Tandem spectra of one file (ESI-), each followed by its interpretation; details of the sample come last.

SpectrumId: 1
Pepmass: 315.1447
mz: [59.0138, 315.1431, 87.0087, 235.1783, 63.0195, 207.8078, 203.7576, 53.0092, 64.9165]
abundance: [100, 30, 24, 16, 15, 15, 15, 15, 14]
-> Ion formula C15H23O7-; adduct and structure open. This scan alone may not settle the call. tR 1.0 min. Collision energy 30.
Fragment ions: m/z 59.0138 C2H3O2-; m/z 87.0087 C3H3O3-; m/z 315.1431 precursor

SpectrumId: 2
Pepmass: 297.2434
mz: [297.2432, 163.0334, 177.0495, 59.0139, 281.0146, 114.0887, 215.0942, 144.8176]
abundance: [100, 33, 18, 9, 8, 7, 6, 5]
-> Tentative composition C18H33O3-. The spectrum may be mixed. tR 1.0 min. Collision energy 30.

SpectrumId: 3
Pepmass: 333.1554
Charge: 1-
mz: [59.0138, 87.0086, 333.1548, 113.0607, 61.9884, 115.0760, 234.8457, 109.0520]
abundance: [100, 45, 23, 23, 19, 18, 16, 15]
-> Ion formula C15H25O8-; adduct and structure open. This scan alone may not settle the call. tR 1.0 min. Collision energy 30.
Fragment ions: m/z 59.0138 C2H3O2-; m/z 87.0086 C3H3O3-; m/z 113.0607 C6H9O2-; m/z 115.0760 C6H11O2-; m/z 333.1548 precursor

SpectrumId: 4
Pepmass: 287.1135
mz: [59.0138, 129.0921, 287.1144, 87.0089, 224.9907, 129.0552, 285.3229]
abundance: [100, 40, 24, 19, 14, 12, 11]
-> Tentative composition C13H19O7-. This scan alone may not settle the call. The spectrum may be mixed. tR 1.0 min. Collision energy 30.
Fragment ions: m/z 59.0138 C2H3O2-; m/z 87.0089 C3H3O3-; m/z 129.0552 C6H9O3- (loss of C7H10O4); m/z 129.0921 C7H13O2- (loss of C6H6O5); m/z 287.1144 precursor

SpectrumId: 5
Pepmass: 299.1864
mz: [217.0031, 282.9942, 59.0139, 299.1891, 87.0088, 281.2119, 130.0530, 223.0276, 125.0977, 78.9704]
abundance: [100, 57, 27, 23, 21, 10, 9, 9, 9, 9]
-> Tentative composition C16H27O5-. This ion alone may not settle the call. The spectrum may be mixed. tR 1.0 min. Collision energy 30.

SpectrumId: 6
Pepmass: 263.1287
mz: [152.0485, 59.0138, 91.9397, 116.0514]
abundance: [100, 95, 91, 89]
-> Tentative composition C15H19O4-. The spectrum may be mixed. tR 1.0 min. Collision energy 30.
Fragment ions: m/z 59.0138 C2H3O2-; m/z 152.0485 C8H8O3-•

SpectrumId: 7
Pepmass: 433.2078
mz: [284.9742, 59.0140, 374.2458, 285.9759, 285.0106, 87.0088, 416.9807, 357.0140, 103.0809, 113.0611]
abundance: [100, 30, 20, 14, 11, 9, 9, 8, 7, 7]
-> Ion formula C20H33O10-; adduct and structure open. This ion alone may not settle the call. Much of the strong signal is not assigned to this ion. The spectrum may be mixed. tR 1.0 min. Collision energy 30.

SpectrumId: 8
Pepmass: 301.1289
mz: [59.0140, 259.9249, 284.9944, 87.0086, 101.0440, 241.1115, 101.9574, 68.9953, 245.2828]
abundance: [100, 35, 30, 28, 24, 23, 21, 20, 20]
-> Tentative composition C14H21O7-. The spectrum may be mixed. tR 1.0 min. Collision energy 30.

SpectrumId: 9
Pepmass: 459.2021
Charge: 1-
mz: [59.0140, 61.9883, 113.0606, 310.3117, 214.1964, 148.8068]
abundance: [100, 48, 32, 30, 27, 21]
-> Tentative composition C25H31O8-. tR 1.0 min. Collision energy 30.
Fragment ions: m/z 59.0140 C2H3O2-; m/z 113.0606 C6H9O2-

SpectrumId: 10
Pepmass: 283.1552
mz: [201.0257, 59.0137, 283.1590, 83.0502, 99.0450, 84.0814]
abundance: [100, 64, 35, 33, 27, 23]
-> Tentative composition C15H23O5-. This scan alone may not settle the call. The spectrum may be mixed. tR 1.0 min. Collision energy 30.
Fragment ions: m/z 59.0137 C2H3O2-; m/z 83.0502 C5H7O-; m/z 99.0450 C5H7O2- (loss of C10H16O3)

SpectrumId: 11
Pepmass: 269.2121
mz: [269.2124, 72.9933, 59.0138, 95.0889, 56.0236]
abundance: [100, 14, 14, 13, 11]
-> Tentative composition C16H29O3-. The spectrum may be mixed. tR 1.0 min. Collision energy 30.
Fragment ions: m/z 59.0138 C2H3O2-; m/z 72.9933 C2HO3- (loss of C14H28); m/z 269.2124 precursor

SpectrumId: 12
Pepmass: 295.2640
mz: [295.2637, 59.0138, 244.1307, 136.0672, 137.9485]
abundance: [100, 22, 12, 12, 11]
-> Tentative composition C19H35O2-. This scan alone may not settle the call. The spectrum may be mixed. tR 1.1 min. Collision energy 30.

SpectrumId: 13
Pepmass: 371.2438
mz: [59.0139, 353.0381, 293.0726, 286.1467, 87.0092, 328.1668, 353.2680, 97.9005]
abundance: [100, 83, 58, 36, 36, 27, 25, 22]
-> Tentative composition C20H35O6-. Much of the strong signal is not assigned to this ion. The spectrum may be mixed. tR 1.1 min. Collision energy 30.

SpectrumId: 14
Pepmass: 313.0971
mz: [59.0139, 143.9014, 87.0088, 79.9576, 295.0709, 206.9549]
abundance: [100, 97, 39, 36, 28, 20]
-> Unknown. The spectrum may be mixed. tR 1.1 min. Collision energy 30.

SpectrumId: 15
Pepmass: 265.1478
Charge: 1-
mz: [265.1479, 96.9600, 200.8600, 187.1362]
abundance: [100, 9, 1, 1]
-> Likely formula C12H26O4S ([M-H]-, ion C12H25O4S-). tR 1.1 min. Collision energy 30.
Ranked candidates for C12H26O4S [M-H]-: Dodecyl sulfate, CCCCCCCCCCCCOS(=O)(=O)O (26%); dodecan-5-yl hydrogen sulfate, CCCCCCCC(CCCC)OS(=O)(=O)O (3%); other (71%)
Fragment ions: m/z 96.9600 HO4S- (loss of C12H24); m/z 265.1479 precursor

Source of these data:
Organism or sample type: Caenorhabditis elegans
Mass spectrometer: Thermo Orbitrap ID-X Tribrid
Study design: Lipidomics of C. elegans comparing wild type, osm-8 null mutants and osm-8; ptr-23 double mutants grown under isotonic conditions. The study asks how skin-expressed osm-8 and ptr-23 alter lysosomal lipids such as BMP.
Run details: genotype: osm-8(dr170) mutant; time: day 1 adult; method: negative mode lipidomics, C18; medium: NGM plates with OP50, 51 mM NaCl; material: whole worms (day 1 adults)
Project: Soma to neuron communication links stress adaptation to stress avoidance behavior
